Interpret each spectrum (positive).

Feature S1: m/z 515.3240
peak 89.0597 100 "C4H9O2+"
peak 133.0857 41
peak 85.1012 18 "C6H13+"
peak 435.3667 16 "C24H51O6+ loss of SO3"
peak 239.1490 13 "C10H23O6+"
peak 177.1113 7 "C8H17O4+"
peak 97.1011 4
peak 285.2787 4
peak 83.0855 4
Annotation: Tentatively CCCCCCCCCCCCCCOCCOCCOCCOCCOCCOS(=O)(=O)O or a related isomer (C24H50O9S, [M+H]+). Confidence 0.63. Retention 5.6 min.
Structure candidates for C24H50O9S [M+H]+, most likely first: CCCCCCCCCCCCCCOCCOCCOCCOCCOCCOS(=O)(=O)O: 63%; not listed: 37%

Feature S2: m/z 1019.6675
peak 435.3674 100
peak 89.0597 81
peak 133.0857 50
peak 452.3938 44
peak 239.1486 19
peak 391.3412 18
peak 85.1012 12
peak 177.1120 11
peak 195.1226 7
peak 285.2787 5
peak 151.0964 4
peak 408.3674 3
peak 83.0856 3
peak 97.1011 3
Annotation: Low-mass fragments fit 89.0597 C4H9O2+, 85.1012 C6H13+. Commonly read as 89.0597 (polyethylene glycol unit), though other structures fit. Formula: undetermined. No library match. Retention 5.6 min.

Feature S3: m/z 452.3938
peak 89.0597 100
peak 133.0857 39
peak 435.3672 23 "C24H51O6+ loss of NH3"
peak 85.1012 18 "C6H13+"
peak 239.1486 11 "C10H23O6+"
peak 177.1120 7
peak 97.1011 4
peak 83.0856 3
peak 285.2781 3
Annotation: Tentatively CCCCCCCCCCCCCCOCCOCCOCCOCCOCCO or a related isomer (C24H50O6, [M+NH4]+). Confidence 0.54. Retention 5.6 min.
Structure candidates for C24H50O6 [M+NH4]+, most likely first: CCCCCCCCCCCCCCOCCOCCOCCOCCOCCO: 54%; not listed: 46%

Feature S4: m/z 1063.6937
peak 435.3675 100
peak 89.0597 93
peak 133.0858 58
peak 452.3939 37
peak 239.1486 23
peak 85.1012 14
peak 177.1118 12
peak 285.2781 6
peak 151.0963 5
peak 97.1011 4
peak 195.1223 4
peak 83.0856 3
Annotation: Low-mass fragments fit 89.0597 C4H9O2+, 85.1012 C6H13+. Commonly read as 89.0597 (polyethylene glycol unit), though other structures fit. Formula: undetermined. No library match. Retention 5.6 min.

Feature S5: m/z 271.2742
peak 240.2319 100 "C15H30NO+ loss of CH5N"
peak 271.2740 21 "precursor"
peak 254.2473 11 "C16H32NO+ loss of NH3"
peak 95.0855 3
peak 183.1740 3
Annotation: Tentatively N-[3-(methylamino)propyl]dodecanamide, CCCCCCCCCCCC(=O)NCCCNC or a related isomer (C16H34N2O, [M+H]+). Confidence 0.67. Retention 5.6 min.
Structure candidates for C16H34N2O [M+H]+, most likely first: N-[3-(methylamino)propyl]dodecanamide, CCCCCCCCCCCC(=O)NCCCNC: 67%; not listed: 33%

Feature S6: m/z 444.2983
peak 89.0597 100 "C4H9O2+"
peak 151.0964 65 "C6H15O4+"
peak 347.3152 61 "C20H43O4+ loss of H3NO3S"
peak 133.0858 29
peak 85.1012 15 "C6H13+"
peak 107.0701 7 "C4H11O3+"
Annotation: Likely 2-[2-(2-tetradecoxyethoxy)ethoxy]ethyl hydrogen sulfate, CCCCCCCCCCCCCCOCCOCCOCCOS(=O)(=O)O or a close isomer (C20H42O7S, [M+NH4]+). Class: Organic sulfuric acids and derivatives. Confidence 0.72. Retention 5.6 min.
Structure candidates for C20H42O7S [M+NH4]+, most likely first: 2-[2-(2-tetradecoxyethoxy)ethoxy]ethyl hydrogen sulfate, CCCCCCCCCCCCCCOCCOCCOCCOS(=O)(=O)O: 72%; not listed: 28%

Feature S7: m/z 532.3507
peak 89.0597 100 "C4H9O2+"
peak 435.3675 57 "C24H51O6+ loss of H3NO3S"
peak 133.0858 46
peak 85.1012 17 "C6H13+"
peak 239.1484 15 "C10H23O6+"
peak 177.1122 8 "C8H17O4+"
peak 151.0963 5 "C6H15O4+"
peak 97.1011 4
peak 285.2791 4
peak 83.0856 3
peak 195.1232 3
Annotation: Tentatively CCCCCCCCCCCCCCOCCOCCOCCOCCOCCOS(=O)(=O)O or a related isomer (C24H50O9S, [M+NH4]+). Class: Organic sulfuric acids and derivatives. Confidence 0.58. Retention 5.6 min.
Structure candidates for C24H50O9S [M+NH4]+, most likely first: CCCCCCCCCCCCCCOCCOCCOCCOCCOCCOS(=O)(=O)O: 58%; not listed: 42%

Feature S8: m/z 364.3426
peak 89.0597 100
peak 151.0964 47 "C6H15O4+"
peak 133.0858 25
peak 85.1012 18 "C6H13+"
peak 347.3152 17 "C20H43O4+ loss of NH3"
peak 107.0701 5 "C4H11O3+"
Annotation: Tentatively 2-[2-(2-tetradecoxyethoxy)ethoxy]ethanol, CCCCCCCCCCCCCCOCCOCCOCCO or a related isomer (C20H42O4, [M+NH4]+). Class: Organooxygen compounds. Confidence 0.61. Retention 5.6 min.
Structure candidates for C20H42O4 [M+NH4]+, most likely first: 2-[2-(2-tetradecoxyethoxy)ethoxy]ethanol, CCCCCCCCCCCCCCOCCOCCOCCO: 61%; not listed: 39%

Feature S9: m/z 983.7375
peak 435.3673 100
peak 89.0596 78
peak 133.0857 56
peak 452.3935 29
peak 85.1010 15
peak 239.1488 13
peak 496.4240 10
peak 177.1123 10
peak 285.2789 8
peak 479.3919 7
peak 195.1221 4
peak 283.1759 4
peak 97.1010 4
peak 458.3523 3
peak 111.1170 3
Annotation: Low-mass fragments fit 89.0596 C4H9O2+, 85.1010 C6H13+. Commonly read as 89.0596 (polyethylene glycol unit), though other structures fit. Formula: undetermined. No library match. Retention 5.6 min.

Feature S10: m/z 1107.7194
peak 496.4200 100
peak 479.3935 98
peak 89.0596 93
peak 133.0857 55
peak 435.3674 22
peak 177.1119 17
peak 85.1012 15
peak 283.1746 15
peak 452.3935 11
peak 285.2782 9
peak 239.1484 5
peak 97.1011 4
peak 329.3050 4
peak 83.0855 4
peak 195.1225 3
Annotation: Low-mass fragments fit 89.0596 C4H9O2+, 85.1012 C6H13+. Commonly read as 89.0596 (polyethylene glycol unit), though other structures fit. Formula: undetermined. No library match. Retention 5.7 min.

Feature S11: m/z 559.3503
peak 89.0597 100 "C4H9O2+"
peak 133.0858 43
peak 85.1012 21 "C6H13+"
peak 479.3951 10
peak 177.1118 10 "C8H17O4+"
peak 283.1750 10 "C12H27O7+"
peak 97.1011 5 "C7H13+"
peak 285.2755 5
peak 83.0853 4 "C6H11+"
peak 239.1487 3
Annotation: C26H55O10S+; most likely C26H54O10S as [M+H]+. No structure assigned. Class: Organic sulfuric acids and derivatives. Confidence 0.89. Retention 5.7 min.
Structure candidates for C26H54O10S [M+H]+, most likely first: CCCCCCCCCCCCCCOCCOCCOCCOCCOCCOCCOS(=O)(=O)O: 52%; not listed: 48%

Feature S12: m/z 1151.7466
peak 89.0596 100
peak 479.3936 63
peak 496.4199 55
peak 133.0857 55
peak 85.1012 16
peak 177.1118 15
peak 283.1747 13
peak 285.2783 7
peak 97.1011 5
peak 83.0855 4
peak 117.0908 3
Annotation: Low-mass fragments fit 89.0596 C4H9O2+, 85.1012 C6H13+. Commonly read as 89.0596 (polyethylene glycol unit), though other structures fit. Formula: undetermined. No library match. Retention 5.7 min.

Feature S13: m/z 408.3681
peak 89.0596 100
peak 133.0857 37
peak 391.3413 30 "C22H47O5+ loss of NH3"
peak 195.1224 23 "C8H19O5+"
peak 85.1012 18 "C6H13+"
peak 177.1121 7
peak 107.0701 6 "C4H11O3+"
peak 151.0963 4
Annotation: Tentatively 2-[2-[2-(2-tetradecoxyethoxy)ethoxy]ethoxy]ethanol, CCCCCCCCCCCCCCOCCOCCOCCOCCO or a related isomer (C22H46O5, [M+NH4]+). Class: Organooxygen compounds. Confidence 0.69. Retention 5.7 min.
Structure candidates for C22H46O5 [M+NH4]+, most likely first: 2-[2-[2-(2-tetradecoxyethoxy)ethoxy]ethoxy]ethanol, CCCCCCCCCCCCCCOCCOCCOCCOCCO: 69%; not listed: 31%

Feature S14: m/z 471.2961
peak 89.0596 100 "C4H9O2+"
peak 133.0858 36
peak 195.1226 24 "C8H19O5+"
peak 391.3419 23 "C22H47O5+ loss of SO3"
peak 85.1012 21 "C6H13+"
peak 97.1011 8 "C7H13+"
peak 177.1118 7 "C8H17O4+"
peak 368.3526 6
peak 83.0857 6 "C6H11+"
peak 107.0704 6 "C4H11O3+"
peak 125.0961 5 "C8H13O+"
peak 107.0854 4 "C8H11+"
peak 93.0698 4
peak 81.0697 3
peak 151.0963 3
peak 471.2973 3 "precursor"
peak 227.1278 3
peak 135.1170 3
Annotation: Tentatively CCCCCCCCCCCCCCOCCOCCOCCOCCOS(=O)(=O)O or a related isomer (C22H46O8S, [M+H]+). Class: Organic sulfuric acids and derivatives. Confidence 0.52. Retention 5.7 min.
Structure candidates for C22H46O8S [M+H]+, most likely first: CCCCCCCCCCCCCCOCCOCCOCCOCCOS(=O)(=O)O: 52%; not listed: 48%

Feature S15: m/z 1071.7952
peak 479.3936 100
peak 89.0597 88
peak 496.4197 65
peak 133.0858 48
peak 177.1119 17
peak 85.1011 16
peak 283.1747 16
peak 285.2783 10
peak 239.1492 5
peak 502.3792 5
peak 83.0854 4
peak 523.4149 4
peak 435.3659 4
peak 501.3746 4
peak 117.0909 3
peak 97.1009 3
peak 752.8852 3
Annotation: Low-mass fragments fit 89.0597 C4H9O2+, 85.1011 C6H13+. Commonly read as 89.0597 (polyethylene glycol unit), though other structures fit. Formula: undetermined. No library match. Retention 5.7 min.

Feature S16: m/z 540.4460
peak 89.0597 100
peak 133.0857 43
peak 85.1012 18 "C6H13+"
peak 177.1119 12
peak 523.4197 12 "C28H59O8+ loss of NH3"
peak 327.2011 6 "C14H31O8+"
peak 97.1011 5 "C7H13+"
peak 285.2784 5 "C18H37O2+"
peak 87.0440 4 "C4H7O2+"
peak 83.0856 4
peak 117.0908 4
peak 329.3043 3
Annotation: Tentatively CCCCCCCCCCCCCCOCCOCCOCCOCCOCCOCCOCCO or a related isomer (C28H58O8, [M+NH4]+). Class: Organooxygen compounds. Confidence 0.53. Retention 5.7 min.
Structure candidates for C28H58O8 [M+NH4]+, most likely first: CCCCCCCCCCCCCCOCCOCCOCCOCCOCCOCCOCCO: 53%; not listed: 47%

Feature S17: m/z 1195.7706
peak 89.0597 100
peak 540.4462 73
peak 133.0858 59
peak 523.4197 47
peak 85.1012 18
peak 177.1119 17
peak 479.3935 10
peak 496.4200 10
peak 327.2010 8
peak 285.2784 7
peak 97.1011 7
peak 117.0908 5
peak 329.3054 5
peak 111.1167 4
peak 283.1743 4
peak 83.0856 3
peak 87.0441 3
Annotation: Low-mass fragments fit 117.0908 C6H13O2+, 97.1011 C7H13+, 89.0597 C4H9O2+, 85.1012 C6H13+. Commonly read as 89.0597 (polyethylene glycol unit), though other structures fit. Formula: undetermined. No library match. Retention 5.7 min.

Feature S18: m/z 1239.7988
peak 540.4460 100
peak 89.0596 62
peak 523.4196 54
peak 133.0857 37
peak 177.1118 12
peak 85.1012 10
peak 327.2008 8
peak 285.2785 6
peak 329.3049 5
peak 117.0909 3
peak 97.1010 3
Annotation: Low-mass fragments fit 89.0596 C4H9O2+, 85.1012 C6H13+. Commonly read as 89.0596 (polyethylene glycol unit), though other structures fit. Formula: undetermined. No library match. Retention 5.8 min.

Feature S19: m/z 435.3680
peak 89.0596 100
peak 133.0857 33
peak 85.1011 19 "C6H13+"
peak 239.1487 8 "C10H23O6+"
peak 177.1119 6
peak 97.1010 4 "C7H13+"
peak 83.0856 3
peak 435.3699 3 "precursor"
Annotation: Tentatively CCCCCCCCCCCCCCOCCOCCOCCOCCOCCO or a related isomer (C24H50O6, [M+H]+). Confidence 0.57. Retention 5.8 min.
Structure candidates for C24H50O6 [M+H]+, most likely first: CCCCCCCCCCCCCCOCCOCCOCCOCCOCCO: 57%; not listed: 43%

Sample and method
Species named by the depositors: Homo sapiens
Instrument: Q Exactive
This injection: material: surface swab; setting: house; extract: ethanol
Dataset: Homechem LCMS data
Accession: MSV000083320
